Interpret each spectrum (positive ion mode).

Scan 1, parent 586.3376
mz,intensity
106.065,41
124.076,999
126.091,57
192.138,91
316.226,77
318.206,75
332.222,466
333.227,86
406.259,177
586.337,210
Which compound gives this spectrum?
No annotation. Elutes at 230 s.

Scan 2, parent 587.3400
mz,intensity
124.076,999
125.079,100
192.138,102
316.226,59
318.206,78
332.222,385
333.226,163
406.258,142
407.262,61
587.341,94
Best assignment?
Not annotated. Elutes at 230 s.

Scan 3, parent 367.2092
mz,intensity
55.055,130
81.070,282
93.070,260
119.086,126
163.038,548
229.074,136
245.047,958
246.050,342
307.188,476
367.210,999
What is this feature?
Small ions: 119.086 C9H11+, 93.070 C7H9+, 81.070 C6H9+, 55.055 C4H7+. Elutes at 238 s.

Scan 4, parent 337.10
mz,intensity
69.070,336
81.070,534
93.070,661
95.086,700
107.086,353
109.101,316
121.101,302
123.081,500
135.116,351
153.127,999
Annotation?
Small ions: 109.101 C8H13+, 107.086 C8H11+, 95.086 C7H11+, 93.070 C7H9+, 81.070 C6H9+, 69.070 C5H9+. Elutes at 246 s.

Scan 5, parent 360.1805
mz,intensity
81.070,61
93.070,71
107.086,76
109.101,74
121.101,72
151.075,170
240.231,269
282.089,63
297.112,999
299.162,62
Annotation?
Small ions: 109.101 C8H13+, 107.086 C8H11+, 93.070 C7H9+, 81.070 C6H9+. Elutes at 247 s.

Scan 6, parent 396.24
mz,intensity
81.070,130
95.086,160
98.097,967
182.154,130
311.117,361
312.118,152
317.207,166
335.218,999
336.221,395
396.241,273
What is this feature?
Small ions: 98.097 C6H12N+, 95.086 C7H11+, 81.070 C6H9+. Elutes at 250 s.

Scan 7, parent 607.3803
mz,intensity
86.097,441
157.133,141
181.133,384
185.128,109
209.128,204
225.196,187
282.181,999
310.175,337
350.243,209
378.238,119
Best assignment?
Small ions: 86.097 C5H12N+. Commonly read as 86.097 (leucine or isoleucine immonium), though other structures fit. Elutes at 252 s.

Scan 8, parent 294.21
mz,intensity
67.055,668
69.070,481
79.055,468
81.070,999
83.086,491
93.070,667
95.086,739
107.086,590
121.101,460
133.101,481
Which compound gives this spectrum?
Small ions: 93.070 C7H9+, 83.086 C6H11+, 81.070 C6H9+, 79.055 C6H7+, 69.070 C5H9+, 67.055 C5H7+. Elutes at 254 s.

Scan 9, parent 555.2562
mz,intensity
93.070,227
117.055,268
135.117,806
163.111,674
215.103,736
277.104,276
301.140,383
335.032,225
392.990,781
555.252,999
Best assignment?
Small ions: 117.055 C5H9O3+, 93.070 C7H9+. Elutes at 256 s.

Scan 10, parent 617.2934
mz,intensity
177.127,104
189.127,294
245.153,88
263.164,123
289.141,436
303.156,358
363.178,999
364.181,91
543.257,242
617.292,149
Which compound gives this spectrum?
Not annotated. Elutes at 257 s.

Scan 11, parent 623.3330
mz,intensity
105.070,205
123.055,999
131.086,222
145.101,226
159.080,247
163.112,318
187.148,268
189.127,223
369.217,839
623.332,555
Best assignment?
Small ions: 145.101 C11H13+, 131.086 C10H11+, 105.070 C8H9+. Elutes at 258 s.

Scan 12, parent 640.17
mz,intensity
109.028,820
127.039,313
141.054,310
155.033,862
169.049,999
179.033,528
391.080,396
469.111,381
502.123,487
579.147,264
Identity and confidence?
Ion formula probably C32H31O14+. The selected precursor is its M+1 isotope peak. Elutes at 266 s.

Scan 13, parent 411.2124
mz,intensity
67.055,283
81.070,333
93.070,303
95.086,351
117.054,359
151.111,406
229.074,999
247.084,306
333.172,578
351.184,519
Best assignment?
Small ions: 117.054 C5H9O3+, 95.086 C7H11+, 93.070 C7H9+, 81.070 C6H9+, 67.055 C5H7+. Elutes at 267 s.

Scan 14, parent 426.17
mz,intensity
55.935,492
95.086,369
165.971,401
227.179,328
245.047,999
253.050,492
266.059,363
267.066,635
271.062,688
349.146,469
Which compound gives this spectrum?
Small ions: 95.086 C7H11+. Elutes at 270 s.

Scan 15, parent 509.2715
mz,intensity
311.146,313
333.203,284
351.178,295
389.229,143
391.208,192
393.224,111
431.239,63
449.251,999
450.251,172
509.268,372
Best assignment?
No confident match or formula. Elutes at 271 s.

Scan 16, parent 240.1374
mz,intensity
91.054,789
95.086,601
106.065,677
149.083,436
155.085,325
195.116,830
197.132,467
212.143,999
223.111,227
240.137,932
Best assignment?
Small ions: 155.085 C12H11+, 106.065 C7H8N+, 95.086 C7H11+, 91.054 C7H7+. Commonly read as 91.054 (benzyl or tropylium), though other structures fit. Elutes at 272 s.

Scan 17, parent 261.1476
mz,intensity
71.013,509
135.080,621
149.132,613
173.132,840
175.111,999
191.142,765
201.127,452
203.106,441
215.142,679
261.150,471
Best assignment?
Small ions: 149.132 C11H17+, 71.013 C3H3O2+. Elutes at 273 s.

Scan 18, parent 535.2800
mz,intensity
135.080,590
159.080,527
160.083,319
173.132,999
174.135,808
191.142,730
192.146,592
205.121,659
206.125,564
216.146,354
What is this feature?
Small ions: 173.132 C13H17+. Elutes at 273 s.

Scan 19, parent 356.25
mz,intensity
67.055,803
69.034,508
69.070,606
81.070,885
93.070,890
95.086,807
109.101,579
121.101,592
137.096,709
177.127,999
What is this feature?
Small ions: 109.101 C8H13+, 95.086 C7H11+, 93.070 C7H9+, 81.070 C6H9+, 69.070 C5H9+, 69.034 C4H5O+, 67.055 C5H7+. Elutes at 274 s.

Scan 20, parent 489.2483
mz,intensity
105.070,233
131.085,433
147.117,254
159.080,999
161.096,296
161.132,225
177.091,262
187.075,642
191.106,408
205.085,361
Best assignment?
Small ions: 161.132 C12H17+, 131.085 C10H11+, 105.070 C8H9+. Elutes at 276 s.

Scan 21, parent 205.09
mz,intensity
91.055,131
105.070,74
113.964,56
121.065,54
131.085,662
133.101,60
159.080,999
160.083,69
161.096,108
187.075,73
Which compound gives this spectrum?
Small ions: 131.085 C10H11+. Elutes at 276 s.

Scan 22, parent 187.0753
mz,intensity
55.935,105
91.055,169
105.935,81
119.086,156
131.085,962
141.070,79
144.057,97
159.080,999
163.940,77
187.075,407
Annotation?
Small ions: 141.070 C11H9+, 131.085 C10H11+, 91.055 C7H7+. Commonly read as 91.055 (benzyl or tropylium), though other structures fit. Elutes at 276 s.

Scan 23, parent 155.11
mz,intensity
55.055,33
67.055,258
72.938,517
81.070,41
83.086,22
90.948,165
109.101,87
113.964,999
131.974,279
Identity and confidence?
No annotation. Elutes at 279 s.

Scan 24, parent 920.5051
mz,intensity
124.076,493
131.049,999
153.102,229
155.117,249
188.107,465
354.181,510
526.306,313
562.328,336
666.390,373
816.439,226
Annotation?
Unassigned. Elutes at 280 s.

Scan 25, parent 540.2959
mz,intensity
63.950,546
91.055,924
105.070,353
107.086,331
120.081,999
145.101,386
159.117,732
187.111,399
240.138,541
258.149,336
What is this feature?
Small ions: 159.117 C12H15+, 145.101 C11H13+, 120.081 C8H10N+, 107.086 C8H11+, 105.070 C8H9+, 91.055 C7H7+. Commonly read as 120.081 (phenylalanine immonium), 91.055 (benzyl or tropylium), though other structures fit. Elutes at 281 s.

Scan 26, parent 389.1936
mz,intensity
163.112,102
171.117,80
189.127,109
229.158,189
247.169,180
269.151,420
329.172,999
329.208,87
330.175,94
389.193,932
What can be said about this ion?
Small ions: 171.117 C13H15+. Elutes at 282 s.

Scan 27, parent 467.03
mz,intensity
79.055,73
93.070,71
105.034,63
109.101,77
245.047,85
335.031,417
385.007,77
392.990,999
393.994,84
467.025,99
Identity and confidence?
Small ions: 109.101 C8H13+, 93.070 C7H9+, 79.055 C6H7+. Elutes at 285 s.

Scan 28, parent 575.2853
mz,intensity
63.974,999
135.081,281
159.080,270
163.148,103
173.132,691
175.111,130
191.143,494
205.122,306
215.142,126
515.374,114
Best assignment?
Small ions: 173.132 C13H17+, 163.148 C12H19+. Elutes at 285 s.

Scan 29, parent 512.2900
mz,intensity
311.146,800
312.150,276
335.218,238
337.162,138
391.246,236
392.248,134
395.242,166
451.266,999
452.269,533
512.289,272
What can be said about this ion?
Likely formula C25H44O9 ([M+Na]+, ion C25H44NaO9+). The selected precursor is its M+1 isotope peak. Elutes at 288 s.

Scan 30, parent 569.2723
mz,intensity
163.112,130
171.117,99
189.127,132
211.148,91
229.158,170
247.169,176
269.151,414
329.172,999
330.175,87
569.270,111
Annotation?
Small ions: 171.117 C13H15+. Elutes at 290 s.

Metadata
Sample origin: Euphorbiaceae
MS platform: Q-Exactive Plus
Preparation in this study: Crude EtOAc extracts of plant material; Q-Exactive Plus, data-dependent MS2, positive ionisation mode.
Material: plant crude extract
Setting: New Caledonia
Extract: ethyl acetate
Method: Q-Exactive Plus, ddMS2, positive mode
Title: New Caledonian Euphorbiaceae part1
MassIVE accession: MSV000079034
